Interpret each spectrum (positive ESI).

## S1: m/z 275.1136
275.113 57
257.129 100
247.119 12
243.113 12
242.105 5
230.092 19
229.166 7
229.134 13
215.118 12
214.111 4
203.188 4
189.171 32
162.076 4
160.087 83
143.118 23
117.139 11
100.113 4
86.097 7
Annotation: Best ion formula, uncertain: C12H19O7+. This scan alone may not settle the call. Much of the strong signal is not assigned to this ion. tR 152 s.

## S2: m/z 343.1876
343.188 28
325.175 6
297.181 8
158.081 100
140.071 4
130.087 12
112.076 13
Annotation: Formula candidates: C16H27N2O6+ (score 0.85, explains 77%). Top candidate: [M+H]+ of C16H26N2O6. If C16H27N2O6+: fragments: 297.181 C15H25N2O4+, 158.081 C7H12NO3+, 140.071 C7H10NO2+, 130.087 C6H12NO2+, 112.076 C6H10NO+. tR 155 s.

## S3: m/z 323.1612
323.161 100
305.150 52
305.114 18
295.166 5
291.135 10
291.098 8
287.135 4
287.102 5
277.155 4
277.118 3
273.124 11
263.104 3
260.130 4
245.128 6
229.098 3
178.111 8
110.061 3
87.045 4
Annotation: Best ion formula, uncertain: C16H23N2O5+. This scan alone may not settle the call. (p = 0.54). tR 158 s.
Peak formulas, by exact mass: 87.045 C4H7O2+ | 110.061 C6H8NO+ | 178.111 C10H14N2O+• | 229.098 C13H13N2O2+ (C3H10O3 lost) | 245.128 C14H17N2O2+ (C2H6O3 lost) | 260.130 C15H18NO3+ (CH5NO2 lost) | 263.104 C13H15N2O4+ (C3H8O lost) | 273.124 C15H17N2O3+ (CH6O2 lost) | 277.118 C14H17N2O4+ (C2H6O lost) | 277.155 C15H21N2O3+ (CH2O2 lost) | 291.135 C15H19N2O4+ (CH4O lost) | 295.166 C15H23N2O4+ (CO lost) | 305.150 C16H21N2O4+ (H2O lost) | 323.161 C16H23N2O5+ (precursor)

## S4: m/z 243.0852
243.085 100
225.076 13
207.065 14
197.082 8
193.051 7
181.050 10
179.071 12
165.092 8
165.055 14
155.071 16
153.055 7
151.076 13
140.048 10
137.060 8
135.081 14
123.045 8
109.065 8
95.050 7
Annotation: Losses from the precursor: H2O to 225.076, 2 H2O to 207.065. By mass alone: 135.081 C9H11O+, 123.045 C7H7O2+, 109.065 C7H9O+, 95.050 C6H7O+. Formula candidates: C10H12N4NaO2+ (score 0.15, explains 77%). tR 158 s.

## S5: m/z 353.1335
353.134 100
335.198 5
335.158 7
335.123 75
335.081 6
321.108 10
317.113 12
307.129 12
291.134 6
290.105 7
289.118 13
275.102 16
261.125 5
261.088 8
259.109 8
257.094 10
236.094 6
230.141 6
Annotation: C16H21N2O7+; most likely C16H20N2O7 as [M+H]+. No structure assigned. This scan alone may not settle the call. (p = 0.73). tR 162 s.
Peak formulas, by exact mass: 257.094 C14H13N2O3+ (C2H8O4 lost) | 259.109 C14H15N2O3+ (C2H6O4 lost) | 261.088 C13H13N2O4+ (C3H8O3 lost) | 261.125 C14H17N2O3+ (C2H4O4 lost) | 275.102 C11H17NO7+• | 289.118 C15H17N2O4+ (CH2O2 + H2O lost) | 290.105 C15H16NO5+ (CH5NO2 lost) | 291.134 C15H19N2O4+ (CH2O3 lost) | 307.129 C15H19N2O5+ (CH2O2 lost) | 321.108 C15H17N2O6+ (CH4O lost) | 335.123 C16H19N2O6+ (H2O lost) | 353.134 C16H21N2O7+ (precursor)

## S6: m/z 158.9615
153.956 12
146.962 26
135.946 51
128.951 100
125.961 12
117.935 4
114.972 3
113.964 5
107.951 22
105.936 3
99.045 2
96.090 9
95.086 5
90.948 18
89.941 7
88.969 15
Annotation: Reads as inorganic or metal-containing ion. (p = 0.80). tR 164 s.

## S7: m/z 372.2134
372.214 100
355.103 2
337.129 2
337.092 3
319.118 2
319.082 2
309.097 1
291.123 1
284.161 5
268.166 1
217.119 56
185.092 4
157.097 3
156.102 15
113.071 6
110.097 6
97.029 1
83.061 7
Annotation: By mass alone: 113.071 C5H9N2O+, 110.097 C7H12N+, 83.061 C4H7N2+. Formula candidates: C17H30N3O6+ (score 0.43, explains 77%). tR 164 s.

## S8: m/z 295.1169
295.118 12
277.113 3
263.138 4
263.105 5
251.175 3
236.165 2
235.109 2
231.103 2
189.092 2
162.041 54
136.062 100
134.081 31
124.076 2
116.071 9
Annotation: Best ion formula, uncertain: C15H19O6+. This scan alone may not settle the call. Much of the strong signal is not assigned to this ion. tR 168 s.

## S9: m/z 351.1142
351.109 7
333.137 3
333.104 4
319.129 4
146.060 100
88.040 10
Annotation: By mass alone: 88.040 C3H6NO2+. Formula candidates: C20H16FN2O3+ (score 0.46, explains 73%); C17H17F2N2O4+ (score 0.39, explains 73%); C11H19N4O9+ (score 0.13, explains 73%). tR 168 s.

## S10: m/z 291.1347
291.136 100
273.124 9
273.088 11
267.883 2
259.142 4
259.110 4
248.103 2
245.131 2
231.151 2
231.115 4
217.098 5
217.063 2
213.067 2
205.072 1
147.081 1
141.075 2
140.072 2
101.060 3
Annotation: Best ion formula, uncertain: C15H19N2O4+. (p = 0.60). tR 168 s.
Peak formulas, by exact mass: 101.060 C5H9O2+ | 140.072 C7H10NO2+ | 147.081 C10H11O+ | 213.067 C12H9N2O2+ (C3H10O2 lost) | 217.098 C12H13N2O2+ (C3H6O2 lost) | 231.115 C13H15N2O2+ (C2H4O2 lost) | 259.110 C14H15N2O3+ (CH4O lost) | 273.124 C15H17N2O3+ (H2O lost) | 291.136 C15H19N2O4+ (precursor)

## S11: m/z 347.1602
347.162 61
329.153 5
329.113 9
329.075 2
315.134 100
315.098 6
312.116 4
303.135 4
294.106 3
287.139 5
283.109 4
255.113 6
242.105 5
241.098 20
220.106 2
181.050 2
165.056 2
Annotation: [M+H]+ of C18H22N2O5; a weak lead is COc1cc(-c2nc3c(n2O)C(=O)CC(C)(C)C3)cc(OC)c1OC or something close to it. (p = 0.50). tR 171 s.
Peak formulas, by exact mass: 241.098 C14H13N2O2+ | 255.113 C15H15N2O2+ (C3H8O3 lost) | 283.109 C16H15N2O3+ (C2H8O2 lost) | 287.139 C16H19N2O3+ (C2H4O2 lost) | 315.134 C17H19N2O4+ (CH4O lost) | 347.162 C18H23N2O5+ (precursor)

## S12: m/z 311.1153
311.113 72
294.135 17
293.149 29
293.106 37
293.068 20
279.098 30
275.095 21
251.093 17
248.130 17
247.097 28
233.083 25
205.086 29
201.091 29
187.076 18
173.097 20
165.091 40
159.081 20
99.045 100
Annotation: Losses from the precursor: H2O to 293.106, 2 H2O to 275.095. By mass alone: 99.045 C5H7O2+. Formula candidates: C15H20ClN2O3+ (score 0.21, explains 77%). tR 171 s.

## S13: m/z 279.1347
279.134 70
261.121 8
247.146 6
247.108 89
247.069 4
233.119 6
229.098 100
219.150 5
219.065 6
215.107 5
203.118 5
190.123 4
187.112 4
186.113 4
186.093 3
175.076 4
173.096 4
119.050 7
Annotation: Best ion formula, uncertain: C14H19N2O4+. This scan alone may not settle the call. (p = 0.75). tR 171 s.
Peak formulas, by exact mass: 119.050 C8H7O+ | 175.076 C11H11O2+ | 186.113 C9H16NO3+ (C5H3NO lost) | 203.118 C12H15N2O+ (C2H4O3 lost) | 219.065 C12H11O4+ (C2H8N2 lost) | 229.098 C13H13N2O2+ (CH6O2 lost) | 247.108 C13H15N2O3+ (CH4O lost) | 279.134 C14H19N2O4+ (precursor)

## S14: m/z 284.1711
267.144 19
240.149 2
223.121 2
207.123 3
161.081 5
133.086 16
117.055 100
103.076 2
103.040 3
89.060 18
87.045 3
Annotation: [M+NH4]+ of C11H22O7; best candidate, uncertain: COC(=O)COCCOCCOCCOCCO. Likely class: Carboxylic acids and derivatives. (p = 0.69). tR 173 s.
Candidates for C11H22O7 [M+NH4]+, with the chance of each: COC(=O)COCCOCCOCCOCCO: 69% | something else: 31%
Peak formulas, by exact mass: 89.060 C4H9O2+ | 117.055 C5H9O3+ | 133.086 C6H13O3+ | 267.144 C11H23O7+ (NH3 lost)

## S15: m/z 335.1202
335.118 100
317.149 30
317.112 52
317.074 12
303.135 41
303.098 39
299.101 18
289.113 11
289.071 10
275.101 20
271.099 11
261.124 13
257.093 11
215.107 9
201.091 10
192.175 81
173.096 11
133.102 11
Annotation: Losses from the precursor: H2O to 317.112. By mass alone: 133.102 C10H13+. tR 174 s.

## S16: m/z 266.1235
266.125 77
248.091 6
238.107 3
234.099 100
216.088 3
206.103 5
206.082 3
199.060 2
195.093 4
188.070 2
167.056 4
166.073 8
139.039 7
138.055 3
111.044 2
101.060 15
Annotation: C11H16N5O3+; most likely C11H15N5O3 as [M+H]+. No structure assigned. (p = 0.90). tR 175 s.
Peak formulas, by exact mass: 101.060 C5H9O2+ | 139.039 C7H7O3+ | 166.073 C6H8N5O+ | 234.099 C10H12N5O2+ (CH4O lost) | 266.125 C11H16N5O3+ (precursor)

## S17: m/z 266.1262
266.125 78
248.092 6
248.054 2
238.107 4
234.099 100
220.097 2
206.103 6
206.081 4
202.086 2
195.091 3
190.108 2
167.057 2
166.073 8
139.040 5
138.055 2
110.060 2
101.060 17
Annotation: C11H16N5O3+; most likely C11H15N5O3 as [M+H]+. No structure assigned. (p = 0.89). tR 176 s.
Peak formulas, by exact mass: 101.060 C5H9O2+ | 139.040 C7H7O3+ | 166.073 C6H8N5O+ | 234.099 C10H12N5O2+ (CH4O lost) | 266.125 C11H16N5O3+ (precursor)

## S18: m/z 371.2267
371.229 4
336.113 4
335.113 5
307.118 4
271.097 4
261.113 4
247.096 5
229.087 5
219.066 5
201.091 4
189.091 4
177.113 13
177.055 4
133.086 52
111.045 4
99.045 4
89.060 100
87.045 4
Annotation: Best ion formula, uncertain: C16H35O9+. (p = 0.63). tR 177 s.
Peak formulas, by exact mass: 87.045 C4H7O2+ | 89.060 C4H9O2+ | 99.045 C5H7O2+ | 111.045 C6H7O2+ | 133.086 C6H13O3+ | 177.055 C10H9O3+ | 177.113 C8H17O4+ | 371.229 C16H35O9+ (precursor)

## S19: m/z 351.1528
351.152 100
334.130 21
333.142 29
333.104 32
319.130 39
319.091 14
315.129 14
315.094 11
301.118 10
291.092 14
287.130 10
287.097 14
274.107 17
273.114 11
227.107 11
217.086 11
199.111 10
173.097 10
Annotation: Not annotated. tR 178 s.

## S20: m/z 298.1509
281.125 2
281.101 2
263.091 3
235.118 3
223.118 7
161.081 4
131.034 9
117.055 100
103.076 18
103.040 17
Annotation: [M+NH4]+ of C11H20O8; best candidate, uncertain: COC(=O)COCCOCCOCCOCC(=O)O. (p = 0.57). tR 178 s.
Candidates for C11H20O8 [M+NH4]+, with the chance of each: COC(=O)COCCOCCOCCOCC(=O)O: 57% | something else: 43%
Peak formulas, by exact mass: 103.040 C4H7O3+ | 103.076 C5H11O2+ | 117.055 C5H9O3+ | 131.034 C5H7O4+ | 161.081 C7H13O4+ | 223.118 C9H19O6+ (C2H5NO2 lost)

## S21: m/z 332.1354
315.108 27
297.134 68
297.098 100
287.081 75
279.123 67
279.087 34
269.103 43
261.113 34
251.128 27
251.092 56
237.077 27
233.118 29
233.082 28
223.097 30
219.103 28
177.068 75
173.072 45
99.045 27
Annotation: C14H22NO8+; most likely C14H18O8 as [M+NH4]+. No structure assigned. This scan alone may not settle the call. (p = 0.91). tR 178 s.
Peak formulas, by exact mass: 99.045 C5H7O2+ | 219.103 C13H15O3+ | 223.097 C12H15O4+ | 233.082 C13H13O4+ (CH9NO4 lost) | 237.077 C12H13O5+ (C2H9NO3 lost) | 251.092 C13H15O5+ (CH7NO3 lost) | 269.103 C13H17O6+ (CH5NO2 lost) | 279.087 C14H15O6+ (2 H2O + NH3 lost) | 297.098 C14H17O7+ (H2O + NH3 lost) | 315.108 C14H19O8+ (NH3 lost)

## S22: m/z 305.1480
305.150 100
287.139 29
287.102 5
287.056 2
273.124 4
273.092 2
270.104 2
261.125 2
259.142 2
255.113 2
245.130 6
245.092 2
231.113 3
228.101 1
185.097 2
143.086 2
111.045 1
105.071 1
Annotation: Best ion formula, uncertain: C16H21N2O4+. This scan alone may not settle the call. (p = 0.74). tR 179 s.
Peak formulas, by exact mass: 105.071 C8H9+ | 111.045 C6H7O2+ | 143.086 C11H11+ | 185.097 C13H13O+ | 231.113 C13H15N2O2+ (C3H6O2 lost) | 245.092 C13H13N2O3+ (C3H8O lost) | 245.130 C14H17N2O2+ (C2H4O2 lost) | 255.113 C15H15N2O2+ (CH6O2 lost) | 261.125 C14H17N2O3+ (C2H4O lost) | 273.124 C15H17N2O3+ (CH4O lost) | 287.139 C16H19N2O3+ (H2O lost) | 305.150 C16H21N2O4+ (precursor)

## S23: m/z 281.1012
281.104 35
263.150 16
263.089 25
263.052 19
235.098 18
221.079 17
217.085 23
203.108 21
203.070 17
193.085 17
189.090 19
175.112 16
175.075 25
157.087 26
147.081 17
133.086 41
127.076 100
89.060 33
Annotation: Best ion formula, uncertain: C14H17O6+. This scan alone may not settle the call. (p = 0.78). tR 179 s.
Peak formulas, by exact mass: 89.060 C4H9O2+ | 127.076 C7H11O2+ | 133.086 C6H13O3+ | 147.081 C10H11O+ | 157.087 C8H13O3+ | 175.075 C11H11O2+ | 175.112 C12H15O+ | 203.108 C13H15O2+ (CH2O4 lost) | 235.098 C13H15O4+ (CH2O2 lost) | 281.104 C14H17O6+ (precursor)

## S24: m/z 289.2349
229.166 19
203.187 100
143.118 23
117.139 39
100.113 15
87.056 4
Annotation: C12H29N6O2+; most likely C12H28N6O2 as [M+H]+. No structure assigned. (p = 0.71). tR 180 s.
Candidates for C12H28N6O2 [M+H]+, with the chance of each: CN(C)NC(=O)NCCCCCCNC(=O)NN(C)C: 42% | NCCNC(=O)NCCCCCCNC(=O)NCCN: 20% | something else: 38%
Peak formulas, by exact mass: 100.113 C6H14N+ | 117.139 C6H17N2+ | 143.118 C7H15N2O+ | 203.187 C9H23N4O+ (C3H6N2O lost) | 229.166 C10H21N4O2+ (C2H8N2 lost)

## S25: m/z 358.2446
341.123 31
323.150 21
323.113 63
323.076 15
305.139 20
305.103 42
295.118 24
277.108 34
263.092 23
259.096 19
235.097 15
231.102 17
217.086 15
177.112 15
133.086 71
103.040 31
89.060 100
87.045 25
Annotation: C15H36NO8+; most likely C15H32O8 as [M+NH4]+. No structure assigned. Much of the strong signal is not assigned to this ion. tR 181 s.

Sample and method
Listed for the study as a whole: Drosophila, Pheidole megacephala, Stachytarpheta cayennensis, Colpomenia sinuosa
Acquired on: Q Exactive
Sample metadata: latitude and longitude as deposited: 21.63 N, 158.05 W; method: C18 reverse phase, positive mode, Q Exactive; material: seawater dissolved organic matter; extract: methanol (100%)
Study: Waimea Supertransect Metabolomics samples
